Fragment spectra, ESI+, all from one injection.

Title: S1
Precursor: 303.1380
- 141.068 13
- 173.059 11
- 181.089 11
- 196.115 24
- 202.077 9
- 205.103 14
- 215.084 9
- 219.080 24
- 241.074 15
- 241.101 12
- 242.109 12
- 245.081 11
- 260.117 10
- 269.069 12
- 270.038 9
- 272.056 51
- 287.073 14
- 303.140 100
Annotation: Not annotated. tR 274 s.

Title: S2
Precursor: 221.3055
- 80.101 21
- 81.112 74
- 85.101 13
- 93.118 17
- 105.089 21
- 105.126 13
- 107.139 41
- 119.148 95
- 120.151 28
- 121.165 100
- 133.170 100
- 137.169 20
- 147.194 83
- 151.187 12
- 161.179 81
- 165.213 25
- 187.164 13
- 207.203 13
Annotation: Not annotated. tR 441 s.

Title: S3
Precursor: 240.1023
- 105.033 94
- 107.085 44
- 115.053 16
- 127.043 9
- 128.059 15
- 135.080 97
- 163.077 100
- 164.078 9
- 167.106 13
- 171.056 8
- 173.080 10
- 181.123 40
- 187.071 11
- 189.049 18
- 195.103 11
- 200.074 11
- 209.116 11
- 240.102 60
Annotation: Low-mass fragments fit 115.053 C9H7+, 107.085 C8H11+. tR 340 s.

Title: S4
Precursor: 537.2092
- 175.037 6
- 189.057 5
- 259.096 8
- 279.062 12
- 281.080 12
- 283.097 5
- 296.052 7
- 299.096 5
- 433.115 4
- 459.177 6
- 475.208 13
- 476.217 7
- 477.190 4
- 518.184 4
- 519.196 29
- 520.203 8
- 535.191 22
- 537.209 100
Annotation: Tentative composition C28H34NaO9+. Estimated probability 0.83. tR 305 s.

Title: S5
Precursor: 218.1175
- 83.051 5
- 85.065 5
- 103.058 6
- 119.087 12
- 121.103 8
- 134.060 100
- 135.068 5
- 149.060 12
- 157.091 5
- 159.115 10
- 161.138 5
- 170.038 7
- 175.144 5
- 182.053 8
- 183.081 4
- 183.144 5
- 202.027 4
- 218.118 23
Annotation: Likely formula C13H15NO2 ([M+H]+, ion C13H16NO2+). Estimated probability 0.81. tR 379 s.

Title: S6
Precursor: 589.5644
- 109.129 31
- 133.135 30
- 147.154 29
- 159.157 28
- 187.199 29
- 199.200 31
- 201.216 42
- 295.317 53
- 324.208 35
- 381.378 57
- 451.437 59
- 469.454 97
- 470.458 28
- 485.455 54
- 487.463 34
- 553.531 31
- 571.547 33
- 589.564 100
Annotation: No annotation. tR 438 s.

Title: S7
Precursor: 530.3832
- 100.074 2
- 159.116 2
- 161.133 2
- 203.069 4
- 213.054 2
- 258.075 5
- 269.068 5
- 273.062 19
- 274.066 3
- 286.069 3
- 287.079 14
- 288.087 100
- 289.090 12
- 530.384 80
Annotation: Tentative composition C32H52NO5+. tR 393 s.

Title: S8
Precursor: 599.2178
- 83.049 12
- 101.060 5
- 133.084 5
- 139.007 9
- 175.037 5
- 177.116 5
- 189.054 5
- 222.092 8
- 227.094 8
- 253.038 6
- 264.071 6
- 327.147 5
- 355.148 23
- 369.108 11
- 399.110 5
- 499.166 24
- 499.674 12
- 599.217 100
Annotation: Low-mass fragments fit 101.060 C5H9O2+, 83.049 C5H7O+. tR 414 s.

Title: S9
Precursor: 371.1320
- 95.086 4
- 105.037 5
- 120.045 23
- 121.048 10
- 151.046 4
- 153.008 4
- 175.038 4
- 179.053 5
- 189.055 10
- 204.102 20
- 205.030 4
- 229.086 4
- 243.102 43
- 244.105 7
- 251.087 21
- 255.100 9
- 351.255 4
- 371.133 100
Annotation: Low-mass fragments fit 95.086 C7H11+. tR 313 s.

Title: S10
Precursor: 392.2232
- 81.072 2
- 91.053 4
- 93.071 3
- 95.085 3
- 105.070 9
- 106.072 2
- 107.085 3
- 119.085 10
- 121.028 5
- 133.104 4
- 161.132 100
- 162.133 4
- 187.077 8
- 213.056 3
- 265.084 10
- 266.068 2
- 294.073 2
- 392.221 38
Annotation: Tentative composition C25H30NO3+. Estimated probability 0.83. tR 456 s.

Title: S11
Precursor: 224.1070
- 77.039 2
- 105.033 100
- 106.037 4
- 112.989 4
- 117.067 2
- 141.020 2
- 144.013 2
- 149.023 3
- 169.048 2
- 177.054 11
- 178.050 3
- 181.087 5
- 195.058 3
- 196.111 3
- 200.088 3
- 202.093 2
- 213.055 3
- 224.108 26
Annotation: Tentative composition C15H14NO+. This spectrum alone may not be enough to confirm it. Estimated probability 0.77. tR 339 s.

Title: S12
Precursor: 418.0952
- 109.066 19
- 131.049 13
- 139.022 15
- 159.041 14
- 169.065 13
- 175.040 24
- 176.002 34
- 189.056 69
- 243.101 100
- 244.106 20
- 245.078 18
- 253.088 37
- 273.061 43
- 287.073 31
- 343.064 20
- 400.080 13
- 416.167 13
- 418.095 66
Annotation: Neutral losses: C2H5NO2 to 343.064. tR 270 s.

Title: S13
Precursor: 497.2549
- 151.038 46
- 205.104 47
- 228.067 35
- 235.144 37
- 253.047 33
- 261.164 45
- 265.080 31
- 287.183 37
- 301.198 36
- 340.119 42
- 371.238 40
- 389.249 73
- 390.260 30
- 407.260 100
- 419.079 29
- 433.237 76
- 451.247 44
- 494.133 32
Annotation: Neutral losses: CH2O2 to 451.247, CH2O2 + H2O to 433.237. tR 285 s.

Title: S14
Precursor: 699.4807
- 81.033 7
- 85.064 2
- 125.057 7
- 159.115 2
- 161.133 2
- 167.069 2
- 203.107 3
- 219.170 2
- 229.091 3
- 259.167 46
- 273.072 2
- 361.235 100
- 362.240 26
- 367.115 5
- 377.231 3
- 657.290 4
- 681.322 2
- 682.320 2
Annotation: Tentative composition C40H68NaO8+. Estimated probability 0.85. tR 302 s.

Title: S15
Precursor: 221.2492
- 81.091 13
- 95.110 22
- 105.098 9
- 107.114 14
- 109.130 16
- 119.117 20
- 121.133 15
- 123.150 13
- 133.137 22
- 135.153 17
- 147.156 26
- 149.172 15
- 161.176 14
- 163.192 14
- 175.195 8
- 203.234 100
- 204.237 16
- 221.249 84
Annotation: Unassigned. tR 469 s.

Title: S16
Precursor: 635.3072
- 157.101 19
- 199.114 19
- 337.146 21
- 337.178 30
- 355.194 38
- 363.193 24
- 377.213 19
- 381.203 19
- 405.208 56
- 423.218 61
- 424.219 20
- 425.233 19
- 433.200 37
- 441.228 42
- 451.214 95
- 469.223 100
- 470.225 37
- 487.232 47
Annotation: Low-mass fragments fit 157.101 C12H13+. tR 286 s.

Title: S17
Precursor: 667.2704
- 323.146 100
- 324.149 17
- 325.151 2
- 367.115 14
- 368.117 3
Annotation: Tentative formulas, best first: C31H43N2O14+ 0.18. tR 338 s.

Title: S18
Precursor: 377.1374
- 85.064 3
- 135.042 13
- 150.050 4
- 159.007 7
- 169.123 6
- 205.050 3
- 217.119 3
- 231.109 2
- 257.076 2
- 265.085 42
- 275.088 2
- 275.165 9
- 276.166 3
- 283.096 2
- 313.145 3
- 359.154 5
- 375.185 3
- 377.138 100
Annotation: Tentative composition C18H22ClN4O3+. Estimated probability 0.58. tR 313 s.
Structure candidates for C18H21ClN4O3 [M+H]+, most likely first: COc1cc(Cl)c(C)cc1Nc1ccc(NC(=O)C2CCOCC2)nn1 (14%); none of these (86%)

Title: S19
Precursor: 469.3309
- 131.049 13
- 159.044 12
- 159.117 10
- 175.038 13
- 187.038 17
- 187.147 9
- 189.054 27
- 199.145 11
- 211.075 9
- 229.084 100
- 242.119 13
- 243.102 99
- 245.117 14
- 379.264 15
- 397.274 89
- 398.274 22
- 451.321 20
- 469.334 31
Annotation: Tentative composition C30H45O4+. Estimated probability 0.86. tR 384 s.

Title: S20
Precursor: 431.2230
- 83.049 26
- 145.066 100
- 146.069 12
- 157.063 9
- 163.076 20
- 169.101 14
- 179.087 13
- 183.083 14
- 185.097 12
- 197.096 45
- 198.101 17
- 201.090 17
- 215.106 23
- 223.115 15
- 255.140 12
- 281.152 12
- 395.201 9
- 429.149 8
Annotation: Low-mass fragments fit 169.101 C13H13+, 83.049 C5H7O+. tR 292 s.

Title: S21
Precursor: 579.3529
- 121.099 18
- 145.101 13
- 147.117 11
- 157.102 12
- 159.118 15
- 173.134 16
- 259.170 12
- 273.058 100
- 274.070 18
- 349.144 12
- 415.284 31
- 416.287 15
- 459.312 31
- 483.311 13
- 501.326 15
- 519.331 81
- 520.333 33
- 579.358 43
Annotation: Neutral losses: C2H4O2 to 519.331. Low-mass fragments fit 147.117 C11H15+, 145.101 C11H13+. tR 307 s.

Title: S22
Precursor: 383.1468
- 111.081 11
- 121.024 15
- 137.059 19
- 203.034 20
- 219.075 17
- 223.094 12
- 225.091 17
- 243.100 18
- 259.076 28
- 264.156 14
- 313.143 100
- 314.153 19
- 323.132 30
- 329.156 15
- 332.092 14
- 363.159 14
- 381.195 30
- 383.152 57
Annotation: Low-mass fragments fit 111.081 C7H11O+. tR 252 s.

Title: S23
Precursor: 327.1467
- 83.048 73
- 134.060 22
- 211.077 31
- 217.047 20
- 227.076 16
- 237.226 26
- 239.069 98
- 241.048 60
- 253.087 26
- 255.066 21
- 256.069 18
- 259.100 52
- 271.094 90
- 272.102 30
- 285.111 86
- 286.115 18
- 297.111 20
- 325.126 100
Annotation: No confident match or formula. tR 415 s.

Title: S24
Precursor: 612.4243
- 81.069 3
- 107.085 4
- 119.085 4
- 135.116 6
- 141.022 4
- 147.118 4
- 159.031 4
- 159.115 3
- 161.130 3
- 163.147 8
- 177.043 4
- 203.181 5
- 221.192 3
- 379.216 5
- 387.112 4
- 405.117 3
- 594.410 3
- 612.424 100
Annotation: Low-mass fragments fit 135.116 C10H15+, 119.085 C9H11+, 107.085 C8H11+, 81.069 C6H9+. tR 468 s.

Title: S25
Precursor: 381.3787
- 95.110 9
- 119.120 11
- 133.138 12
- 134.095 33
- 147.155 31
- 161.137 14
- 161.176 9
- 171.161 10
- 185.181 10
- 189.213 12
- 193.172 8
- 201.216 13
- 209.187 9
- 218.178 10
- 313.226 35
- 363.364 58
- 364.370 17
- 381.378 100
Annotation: Low-mass fragments fit 161.176 C7H21N4+, 134.095 C9H12N+. tR 437 s.

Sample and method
Sample origin: Citrus sinensis
Mass spectrometer: maXis 4G
Preparation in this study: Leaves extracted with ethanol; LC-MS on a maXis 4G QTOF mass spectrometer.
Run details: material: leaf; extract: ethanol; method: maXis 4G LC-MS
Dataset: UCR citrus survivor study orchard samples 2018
